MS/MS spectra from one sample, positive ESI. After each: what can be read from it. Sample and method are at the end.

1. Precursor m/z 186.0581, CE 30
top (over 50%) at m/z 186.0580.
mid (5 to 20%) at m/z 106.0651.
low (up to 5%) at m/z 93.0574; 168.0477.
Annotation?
Neutral losses: H2O to 168.0477. Tentative composition C8H12NO2S+. The call may need more than this one scan. Estimated probability 0.73. It comes off at 1.5 min.

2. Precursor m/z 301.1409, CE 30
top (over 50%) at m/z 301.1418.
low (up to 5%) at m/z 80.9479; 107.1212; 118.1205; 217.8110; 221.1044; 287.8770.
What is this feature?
The ion is C16H22NaO4+. This ion alone may not settle the call. It comes off at 1.5 min.

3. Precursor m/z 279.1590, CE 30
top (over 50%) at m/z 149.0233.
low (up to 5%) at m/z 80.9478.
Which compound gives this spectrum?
Ion C16H23O4+, likely [M+H]+ of C16H22O4; structure open. Likely class: Benzene and substituted derivatives. Estimated probability 0.77. It comes off at 1.5 min.
Structure candidates for C16H22O4 [M+H]+, most likely first: Dibutyl phthalate, CCCCOC(=O)c1ccccc1C(=O)OCCCC: 0.38 | not listed: 0.62

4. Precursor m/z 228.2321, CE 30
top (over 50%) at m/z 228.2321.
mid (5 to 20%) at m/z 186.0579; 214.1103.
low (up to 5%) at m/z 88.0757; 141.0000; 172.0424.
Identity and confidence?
Tentative composition C14H30NO+. It comes off at 1.5 min.

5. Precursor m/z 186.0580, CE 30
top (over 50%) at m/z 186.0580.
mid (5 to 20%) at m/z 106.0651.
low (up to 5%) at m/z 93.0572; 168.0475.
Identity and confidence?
Neutral losses: H2O to 168.0475. Tentative composition C8H12NO2S+. The call may need more than this one scan. Estimated probability 0.66. It comes off at 1.5 min.

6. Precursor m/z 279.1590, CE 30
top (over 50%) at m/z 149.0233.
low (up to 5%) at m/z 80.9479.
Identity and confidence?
Tentatively Dibutyl phthalate, CCCCOC(=O)c1ccccc1C(=O)OCCCC or a related isomer (C16H22O4, [M+H]+). Likely class: Benzene and substituted derivatives. Estimated probability 0.57. It comes off at 1.5 min.
Structure candidates for C16H22O4 [M+H]+, most likely first: Dibutyl phthalate, CCCCOC(=O)c1ccccc1C(=O)OCCCC: 0.38 | Diisobutyl phthalate, CC(C)COC(=O)c1ccccc1C(=O)OCC(C)C: 0.04 | Octyl hydrogen phthalate, CCCCCCCCOC(=O)c1ccccc1C(=O)O: 0.03 | not listed: 0.55

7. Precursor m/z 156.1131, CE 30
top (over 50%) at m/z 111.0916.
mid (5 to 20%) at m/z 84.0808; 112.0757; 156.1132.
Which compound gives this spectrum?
Neutral losses: CH3NO to 111.0916. Assigned ions: 112.0757 C6H10NO+, 111.0916 C6H11N2+, 84.0808 C5H10N+. Ion C7H14N3O+, likely [M+H]+ of C7H13N3O; structure open. Likely class: Carboxylic acids and derivatives. Estimated probability 0.71. It comes off at 1.6 min.

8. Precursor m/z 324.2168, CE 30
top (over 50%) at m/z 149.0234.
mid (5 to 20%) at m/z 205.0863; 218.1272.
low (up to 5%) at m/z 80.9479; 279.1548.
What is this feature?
Tentatively 2-O-(3-methylbutyl) 1-O-pentyl benzene-1,2-dicarboxylate, CCCCCOC(=O)c1ccccc1C(=O)OCCC(C)C or a related isomer (C18H26O4, [M+NH4]+). Likely class: Benzene and substituted derivatives. Estimated probability 0.50. It comes off at 1.6 min.

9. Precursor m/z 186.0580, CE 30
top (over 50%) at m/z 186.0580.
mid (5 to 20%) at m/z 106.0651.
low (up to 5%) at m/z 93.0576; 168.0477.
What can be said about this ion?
Neutral losses: H2O to 168.0477. Tentative composition C8H12NO2S+. The call may need more than this one scan. Estimated probability 0.61. It comes off at 1.6 min.

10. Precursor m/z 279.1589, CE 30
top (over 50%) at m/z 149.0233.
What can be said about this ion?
Tentatively Dibutyl phthalate, CCCCOC(=O)c1ccccc1C(=O)OCCCC or a related isomer (C16H22O4, [M+H]+). Likely class: Benzene and substituted derivatives. Estimated probability 0.50. It comes off at 1.6 min.
Structure candidates for C16H22O4 [M+H]+, most likely first: Dibutyl phthalate, CCCCOC(=O)c1ccccc1C(=O)OCCCC: 0.38 | Diisobutyl phthalate, CC(C)COC(=O)c1ccccc1C(=O)OCC(C)C: 0.04 | Octyl hydrogen phthalate, CCCCCCCCOC(=O)c1ccccc1C(=O)O: 0.03 | not listed: 0.55

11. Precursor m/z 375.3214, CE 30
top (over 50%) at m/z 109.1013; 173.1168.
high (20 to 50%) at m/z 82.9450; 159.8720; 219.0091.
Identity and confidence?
Small ions: 173.1168 C9H17O3+, 109.1013 C8H13+. Formula: undetermined. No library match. It comes off at 1.6 min.

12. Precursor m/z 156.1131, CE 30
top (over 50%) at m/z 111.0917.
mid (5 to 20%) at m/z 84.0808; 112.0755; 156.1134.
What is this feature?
Neutral losses: CH3NO to 111.0917. Fragment formulas: 112.0755 C6H10NO+, 111.0917 C6H11N2+, 84.0808 C5H10N+. Ion C7H14N3O+, likely [M+H]+ of C7H13N3O; structure open. Likely class: Carboxylic acids and derivatives. Estimated probability 0.71. It comes off at 1.6 min.

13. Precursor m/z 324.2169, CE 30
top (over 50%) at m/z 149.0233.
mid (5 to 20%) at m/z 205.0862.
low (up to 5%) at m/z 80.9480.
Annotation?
Ion C18H30NO4+, likely [M+NH4]+ of C18H26O4; structure open. Likely class: Benzene and substituted derivatives. Estimated probability 0.97. It comes off at 1.6 min.
Structure candidates for C18H26O4 [M+NH4]+, most likely first: 1-O-butyl 2-O-hexyl benzene-1,2-dicarboxylate, CCCCCCOC(=O)c1ccccc1C(=O)OCCCC: 0.12 | not listed: 0.88

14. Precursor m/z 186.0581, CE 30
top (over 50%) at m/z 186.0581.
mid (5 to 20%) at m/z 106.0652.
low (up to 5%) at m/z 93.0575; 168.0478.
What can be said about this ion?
Neutral losses: H2O to 168.0478. Tentative composition C8H12NO2S+. The call may need more than this one scan. Estimated probability 0.74. It comes off at 1.6 min.

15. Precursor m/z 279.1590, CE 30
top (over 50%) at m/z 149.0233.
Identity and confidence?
Ion C16H23O4+, likely [M+H]+ of C16H22O4; structure open. Likely class: Benzene and substituted derivatives. Estimated probability 0.77. It comes off at 1.6 min.
Structure candidates for C16H22O4 [M+H]+, most likely first: Dibutyl phthalate, CCCCOC(=O)c1ccccc1C(=O)OCCCC: 0.38 | Octyl hydrogen phthalate, CCCCCCCCOC(=O)c1ccccc1C(=O)O: 0.03 | not listed: 0.59

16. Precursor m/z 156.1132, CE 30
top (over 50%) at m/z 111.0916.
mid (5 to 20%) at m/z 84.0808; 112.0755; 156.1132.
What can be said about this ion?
Neutral losses: CH3NO to 111.0916. Fragment formulas: 111.0916 C6H11N2+, 84.0808 C5H10N+. Ion C7H14N3O+, likely [M+H]+ of C7H13N3O; structure open. Likely class: Carboxylic acids and derivatives. Estimated probability 0.71. It comes off at 1.6 min.

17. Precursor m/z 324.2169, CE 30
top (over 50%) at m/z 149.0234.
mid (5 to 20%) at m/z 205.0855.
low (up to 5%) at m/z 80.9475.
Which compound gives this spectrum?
Ion C18H30NO4+, likely [M+NH4]+ of C18H26O4; structure open. Likely class: Benzene and substituted derivatives. Estimated probability 0.98. It comes off at 1.7 min.
Structure candidates for C18H26O4 [M+NH4]+, most likely first: 1-O-butyl 2-O-hexyl benzene-1,2-dicarboxylate, CCCCCCOC(=O)c1ccccc1C(=O)OCCCC: 0.12 | not listed: 0.88

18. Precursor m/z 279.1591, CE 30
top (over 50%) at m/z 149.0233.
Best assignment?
Ion C16H23O4+, likely [M+H]+ of C16H22O4; structure open. Likely class: Benzene and substituted derivatives. Estimated probability 0.77. It comes off at 1.7 min.
Structure candidates for C16H22O4 [M+H]+, most likely first: Dibutyl phthalate, CCCCOC(=O)c1ccccc1C(=O)OCCCC: 0.38 | not listed: 0.62

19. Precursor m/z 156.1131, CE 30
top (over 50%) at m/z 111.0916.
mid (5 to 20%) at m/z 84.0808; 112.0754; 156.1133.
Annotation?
Neutral losses: CH3NO to 111.0916. Peaks explained: 112.0754 C6H10NO+, 111.0916 C6H11N2+, 84.0808 C5H10N+. Ion C7H14N3O+, likely [M+H]+ of C7H13N3O; structure open. Likely class: Carboxylic acids and derivatives. Estimated probability 0.71. It comes off at 1.7 min.

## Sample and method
Species: Homo sapiens
MS platform: Thermo Q Exactive HF hybrid Orbitrap
This injection: material: iPSC-derived cardiomyocytes; method: reversed phase C18, positive mode; genotype: HADHA mutant; treatment: fatty acid supplementation; mass range: lowmz; time: 6 days
Project: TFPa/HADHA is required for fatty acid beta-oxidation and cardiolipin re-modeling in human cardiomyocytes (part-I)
